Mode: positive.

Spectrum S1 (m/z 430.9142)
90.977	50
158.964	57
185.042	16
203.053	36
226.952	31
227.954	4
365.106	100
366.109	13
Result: Reads as salt cluster ion (C6O6F9Na4+). RT 0.2 min.

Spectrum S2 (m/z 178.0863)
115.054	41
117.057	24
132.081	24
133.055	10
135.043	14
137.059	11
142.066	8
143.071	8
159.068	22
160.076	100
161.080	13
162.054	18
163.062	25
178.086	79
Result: C10H12NO2+; most likely C10H11NO2 as [M+H]+. No structure assigned. RT 0.5 min.
Peak formulas, by exact mass: 178.086: precursor; 163.062: C9H9NO2+•; 162.054: C9H8NO2+ loss of CH4; 160.076: C10H10NO+ loss of H2O; 159.068: C10H9NO+•; 142.066: C10H8N+ loss of 2 H2O; 137.059: C8H9O2+ loss of C2H3N; 135.043: C8H7O2+ loss of C2H5N; 132.081: C9H10N+ loss of CH2O2; 117.057: C8H7N+•; 115.054: C9H7+ loss of CH5NO2
Possible structures for C10H11NO2 [M+H]+ (probability): 1,2-Dehydrosalsolinol, CC1=NCCc2cc(O)c(O)cc21 (11%); other (89%)

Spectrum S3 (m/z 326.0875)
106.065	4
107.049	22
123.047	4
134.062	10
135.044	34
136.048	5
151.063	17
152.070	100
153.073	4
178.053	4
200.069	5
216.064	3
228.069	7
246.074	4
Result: Best ion formula, uncertain: C14H16NO8+. RT 0.7 min.
Peak formulas, by exact mass: 152.070: C8H10NO2+ loss of C6H6O6; 151.063: C8H9NO2+•; 135.044: C8H7O2+ loss of C6H9NO6; 107.049: C7H7O+; 106.065: C7H8N+

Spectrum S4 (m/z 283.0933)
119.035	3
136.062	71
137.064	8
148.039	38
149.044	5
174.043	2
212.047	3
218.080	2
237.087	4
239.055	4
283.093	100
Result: Best ion formula, uncertain: C13H11N6O2+. RT 0.7 min.
Peak formulas, by exact mass: 283.093: precursor; 148.039: C8H6NO2+ loss of C5H5N5; 136.062: C5H6N5+ loss of C8H5NO2; 119.035: C5H3N4+ loss of C8H8N2O2
Possible structures for C13H10N6O2 [M+H]+ (probability): C(=NNc1ncnc2nc[nH]c12)c1ccc2c(c1)OCO2 (18%); O=C(O)c1ccc(C=NNc2ncnc3nc[nH]c23)cc1 (in silico) (6%); other (76%)

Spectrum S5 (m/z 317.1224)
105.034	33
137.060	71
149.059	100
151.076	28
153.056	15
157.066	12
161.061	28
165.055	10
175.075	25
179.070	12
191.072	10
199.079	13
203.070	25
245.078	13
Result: Best ion formula, uncertain: C14H21O8+. This spectrum alone may not be enough to confirm it. RT 0.8 min.
Peak formulas, by exact mass: 203.070: C12H11O3+ loss of C2H10O5; 179.070: C10H11O3+ loss of C4H10O5; 175.075: C11H11O2+ loss of C3H10O6; 165.055: C9H9O3+ loss of C5H12O5; 161.061: C10H9O2+ loss of C4H12O6; 151.076: C9H11O2+ loss of C5H10O6; 149.059: C9H9O2+ loss of C5H12O6; 137.060: C8H9O2+ loss of C6H12O6; 105.034: C7H5O+

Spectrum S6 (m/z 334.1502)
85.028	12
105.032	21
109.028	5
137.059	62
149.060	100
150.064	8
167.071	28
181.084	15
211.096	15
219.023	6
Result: C14H24NO8+; most likely C14H20O8 as [M+NH4]+. No structure assigned. A better scan would help confirm this. RT 0.8 min.
Peak formulas, by exact mass: 211.096: C11H15O4+ loss of C3H9NO4; 167.071: C9H11O3+ loss of C5H13NO5; 149.060: C9H9O2+ loss of C5H15NO6; 109.028: C6H5O2+; 85.028: C4H5O2+

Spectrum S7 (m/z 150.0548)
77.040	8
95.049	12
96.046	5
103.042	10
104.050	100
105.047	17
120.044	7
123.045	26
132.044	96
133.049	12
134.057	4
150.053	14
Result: [M+H]+ of C8H7NO2, probably 5,6-Dihydroxyindole, Oc1cc2cc[nH]c2cc1O. Likely class: Indoles and derivatives. RT 1.0 min.
Peak formulas, by exact mass: 132.044: C8H6NO+ loss of H2O; 123.045: C7H7O2+ loss of HCN; 120.044: C7H6NO+ loss of CH2O; 104.050: C7H6N+ loss of CH2O2; 95.049: C6H7O+ loss of C2HNO
Possible structures for C8H7NO2 [M+H]+ (probability): 5,6-Dihydroxyindole, Oc1cc2cc[nH]c2cc1O (70%); other (30%)

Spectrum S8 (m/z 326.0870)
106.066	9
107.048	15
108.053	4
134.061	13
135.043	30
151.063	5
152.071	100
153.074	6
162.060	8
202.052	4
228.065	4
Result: Best ion formula, uncertain: C14H16NO8+. RT 1.3 min.
Peak formulas, by exact mass: 152.071: C8H10NO2+ loss of C6H6O6; 134.061: C8H8NO+ loss of C6H8O7; 107.048: C7H7O+; 106.066: C7H8N+

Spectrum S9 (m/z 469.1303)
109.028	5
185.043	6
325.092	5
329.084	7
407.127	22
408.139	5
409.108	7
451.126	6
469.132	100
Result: Composition C19H26NaO12+; not identified further. RT 2.8 min.

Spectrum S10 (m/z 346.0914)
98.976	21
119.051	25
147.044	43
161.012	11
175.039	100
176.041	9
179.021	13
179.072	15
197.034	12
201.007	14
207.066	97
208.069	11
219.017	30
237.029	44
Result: No confident formula. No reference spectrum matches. RT 3.1 min.

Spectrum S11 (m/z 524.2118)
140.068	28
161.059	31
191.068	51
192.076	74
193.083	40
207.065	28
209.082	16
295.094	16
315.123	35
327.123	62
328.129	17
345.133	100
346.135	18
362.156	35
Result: Best ion formula, uncertain: C25H34NO11+. RT 3.1 min.
Peak formulas, by exact mass: 362.156: C16H26O9+•; 345.133: C19H21O6+ loss of C6H13NO5; 327.123: C19H19O5+ loss of C6H15NO6; 315.123: C18H19O5+; 207.065: C11H11O4+; 161.059: C10H9O2+

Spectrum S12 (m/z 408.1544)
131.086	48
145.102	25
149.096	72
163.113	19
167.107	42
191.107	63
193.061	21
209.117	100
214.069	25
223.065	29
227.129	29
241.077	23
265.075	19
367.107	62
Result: By mass alone: 167.107 C10H15O2+, 145.102 C11H13+, 131.086 C10H11+. No confident formula. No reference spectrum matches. RT 3.2 min.

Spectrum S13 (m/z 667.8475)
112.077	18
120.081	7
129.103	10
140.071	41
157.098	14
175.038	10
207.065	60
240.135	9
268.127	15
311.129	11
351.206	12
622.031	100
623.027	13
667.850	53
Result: By mass alone: 140.071 C7H10NO2+, 129.103 C6H13N2O+, 120.081 C8H10N+. No confident formula. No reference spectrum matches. RT 3.5 min.

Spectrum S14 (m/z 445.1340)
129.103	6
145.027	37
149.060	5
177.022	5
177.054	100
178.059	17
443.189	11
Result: C19H25O12+; most likely C19H24O12 as [M+H]+. No structure assigned. Another ion of the same compound would help confirm this. RT 3.5 min.
Peak formulas, by exact mass: 177.054: C10H9O3+; 149.060: C9H9O2+

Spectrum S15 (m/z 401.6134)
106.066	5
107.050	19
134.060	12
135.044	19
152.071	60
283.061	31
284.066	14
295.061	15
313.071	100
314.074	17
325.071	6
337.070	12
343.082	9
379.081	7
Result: By mass alone: 152.071 C8H10NO2+, 107.050 C7H7O+. No confident formula. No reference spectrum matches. RT 3.6 min.

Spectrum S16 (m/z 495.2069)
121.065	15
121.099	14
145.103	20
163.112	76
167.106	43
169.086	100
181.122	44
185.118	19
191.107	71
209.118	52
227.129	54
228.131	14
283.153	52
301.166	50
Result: By mass alone: 163.112 C11H15O+, 121.065 C8H9O+. No confident formula. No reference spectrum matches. RT 3.8 min.

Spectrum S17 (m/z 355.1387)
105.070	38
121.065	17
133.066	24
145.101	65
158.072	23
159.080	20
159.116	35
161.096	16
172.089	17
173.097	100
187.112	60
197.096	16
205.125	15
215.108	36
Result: C17H23O8+; most likely C17H22O8 as [M+H]+. No structure assigned. RT 4.2 min.
Peak formulas, by exact mass: 215.108: C14H15O2+ loss of C3H8O6; 197.096: C14H13O+ loss of C3H10O7; 187.112: C13H15O+ loss of C4H8O7; 173.097: C12H13O+ loss of C5H10O7; 172.089: C12H12O+•; 161.096: C11H13O+ loss of C6H10O7; 159.116: C12H15+ loss of C5H8O8; 159.080: C11H11O+ loss of C6H12O7; 158.072: C11H10O+•; 145.101: C11H13+; 133.066: C9H9O+; 121.065: C8H9O+; 105.070: C8H9+

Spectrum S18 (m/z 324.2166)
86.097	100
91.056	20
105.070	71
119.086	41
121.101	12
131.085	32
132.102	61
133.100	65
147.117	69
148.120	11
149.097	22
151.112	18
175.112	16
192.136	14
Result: Likely JA-L-Ile, CCC=CCC1C(=O)CCC1CC(=O)NC(C(=O)O)C(C)CC or a close isomer (C18H29NO4, [M+H]+). Likely class: Carboxylic acids and derivatives. RT 4.3 min.
Peak formulas, by exact mass: 175.112: C12H15O+ loss of C6H15NO3; 151.112: C10H15O+ loss of C8H15NO3; 149.097: C10H13O+ loss of C8H17NO3; 147.117: C11H15+ loss of C7H15NO4; 133.100: C10H13+ loss of C8H17NO4; 132.102: C6H14NO2+ loss of C12H16O2; 131.085: C10H11+ loss of C8H19NO4; 121.101: C9H13+; 119.086: C9H11+; 105.070: C8H9+; 86.097: C5H12N+
Possible structures for C18H29NO4 [M+H]+ (probability): JA-L-Ile, CCC=CCC1C(=O)CCC1CC(=O)NC(C(=O)O)C(C)CC (89%); CCC=CCC1C(=O)CCC1CC(=O)NC(CC(C)C)C(=O)O (3%); other (8%)

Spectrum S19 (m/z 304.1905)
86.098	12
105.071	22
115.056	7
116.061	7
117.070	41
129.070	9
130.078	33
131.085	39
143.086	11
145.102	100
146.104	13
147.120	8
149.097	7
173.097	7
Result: Best ion formula, uncertain: C18H26NO3+. RT 4.4 min.

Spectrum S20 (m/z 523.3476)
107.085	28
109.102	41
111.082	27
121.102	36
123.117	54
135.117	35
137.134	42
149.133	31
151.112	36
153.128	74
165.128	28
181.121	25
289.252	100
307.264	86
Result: By mass alone: 165.128 C11H17O+, 153.128 C10H17O+, 151.112 C10H15O+, 149.133 C11H17+, 135.117 C10H15+, 123.117 C9H15+, 109.102 C8H13+, 107.085 C8H11+. No confident formula. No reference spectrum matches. RT 4.5 min.

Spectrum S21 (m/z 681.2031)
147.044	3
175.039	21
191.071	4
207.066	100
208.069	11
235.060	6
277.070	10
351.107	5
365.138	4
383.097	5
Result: Best ion formula, uncertain: C31H37O17+. RT 4.6 min.
Peak formulas, by exact mass: 383.097: C17H19O10+; 365.138: C22H21O5+; 351.107: C17H19O8+; 277.070: C14H13O6+; 235.060: C12H11O5+; 207.066: C11H11O4+; 175.039: C10H7O3+

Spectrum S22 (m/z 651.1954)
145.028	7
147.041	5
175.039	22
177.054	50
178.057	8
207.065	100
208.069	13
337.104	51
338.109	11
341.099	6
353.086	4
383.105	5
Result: C30H35O16+; most likely C30H34O16 as [M+H]+. No structure assigned. RT 4.6 min.
Peak formulas, by exact mass: 353.086: C16H17O9+; 207.065: C11H11O4+; 177.054: C10H9O3+; 175.039: C10H7O3+; 145.028: C9H5O2+

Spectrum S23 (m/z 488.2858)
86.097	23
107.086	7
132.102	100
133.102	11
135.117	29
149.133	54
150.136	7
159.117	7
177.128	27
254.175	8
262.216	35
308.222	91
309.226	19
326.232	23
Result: C24H42NO9+; most likely C24H41NO9 as [M+H]+. No structure assigned. Likely class: Carboxylic acids and derivatives. RT 4.7 min.
Peak formulas, by exact mass: 326.232: C18H32NO4+ loss of C6H10O5; 308.222: C18H30NO3+ loss of C6H12O6; 262.216: C17H28NO+; 254.175: C14H24NO3+; 159.117: C12H15+; 149.133: C11H17+; 135.117: C10H15+; 132.102: C6H14NO2+; 107.086: C8H11+; 86.097: C5H12N+

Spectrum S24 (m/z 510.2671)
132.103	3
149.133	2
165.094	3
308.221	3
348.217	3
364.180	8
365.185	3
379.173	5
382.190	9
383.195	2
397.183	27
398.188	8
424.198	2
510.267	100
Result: C24H41NNaO9+; most likely C24H41NO9 as [M+Na]+. No structure assigned. Likely class: Carboxylic acids and derivatives. Another ion of the same compound would help confirm this. RT 4.8 min.
Peak formulas, by exact mass: 510.267: precursor; 397.183: C18H30NaO8+ loss of C6H11NO; 379.173: C18H28NaO7+ loss of C6H13NO2; 348.217: C20H30NO4+ loss of C4H11NaO5; 308.221: C16H31NNaO3+; 149.133: C11H17+; 132.103: C6H14NO2+

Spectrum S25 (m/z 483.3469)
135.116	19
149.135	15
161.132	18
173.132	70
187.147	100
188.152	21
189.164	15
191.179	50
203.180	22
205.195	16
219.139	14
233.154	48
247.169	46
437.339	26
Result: Composition C31H47O4+; not identified further. Likely class: Prenol lipids. RT 4.9 min.
Peak formulas, by exact mass: 247.169: C16H23O2+; 233.154: C15H21O2+; 219.139: C14H19O2+; 205.195: C15H25+; 203.180: C15H23+; 189.164: C14H21+; 173.132: C13H17+; 161.132: C12H17+; 135.116: C10H15+

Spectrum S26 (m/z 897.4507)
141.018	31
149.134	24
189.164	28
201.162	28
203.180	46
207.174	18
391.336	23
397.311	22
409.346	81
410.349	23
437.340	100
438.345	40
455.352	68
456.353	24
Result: Best ion formula, uncertain: C45H69O18+. Likely class: Prenol lipids. RT 5.1 min.
Peak formulas, by exact mass: 455.352: C30H47O3+; 437.340: C30H45O2+; 409.346: C29H45O+; 397.311: C27H41O2+; 391.336: C29H43+; 207.174: C14H23O+; 203.180: C15H23+; 189.164: C14H21+; 141.018: C6H5O4+

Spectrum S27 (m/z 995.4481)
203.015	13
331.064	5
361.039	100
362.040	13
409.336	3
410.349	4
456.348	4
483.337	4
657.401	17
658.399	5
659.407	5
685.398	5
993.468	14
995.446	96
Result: Tentatively CC1(C)CCC2(C(=O)OC3OC(CO)C(O)C(O)C3O)CCC3(C)C(=CCC4C5(C)CCC(OC6OC(C(=O)O)C(O)C(OC(OCC(=O)O)C(O)C(=O)O)C6O)C(C)(CO)C5CCC43C)C2C1 or a related isomer (C47H72O21, [M+Na]+). RT 5.1 min.
Peak formulas, by exact mass: 995.446: precursor; 657.401: C38H57O9+; 361.039: C11H14NaO12+; 331.064: C11H16NaO10+; 203.015: C5H8NaO7+
Possible structures for C47H72O21 [M+Na]+ (probability): CC1(C)CCC2(C(=O)OC3OC(CO)C(O)C(O)C3O)CCC3(C)C(=CCC4C5(C)CCC(OC6OC(C(=O)O)C(O)C(OC(OCC(=O)O)C(O)C(=O)O)C6O)C(C)(CO)C5CCC43C)C2C1 (28%); other (72%)

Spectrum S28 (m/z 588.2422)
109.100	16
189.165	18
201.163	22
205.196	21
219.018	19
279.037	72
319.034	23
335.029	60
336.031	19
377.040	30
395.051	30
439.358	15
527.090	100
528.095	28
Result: No confident formula. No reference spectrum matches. RT 5.2 min.

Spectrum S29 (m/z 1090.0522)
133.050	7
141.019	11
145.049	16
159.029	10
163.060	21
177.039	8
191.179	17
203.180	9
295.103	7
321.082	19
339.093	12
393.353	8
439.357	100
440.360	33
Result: By mass alone: 163.060 C6H11O5+, 141.019 C6H5O4+. No confident formula. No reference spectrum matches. RT 5.3 min.

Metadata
Source given for the study: food metagenome
MS platform: maXis
Material: red chard
Method: dilution 1x
Project: GFOP - subsets - Qemistree
Tags: food, global foodomics
MassIVE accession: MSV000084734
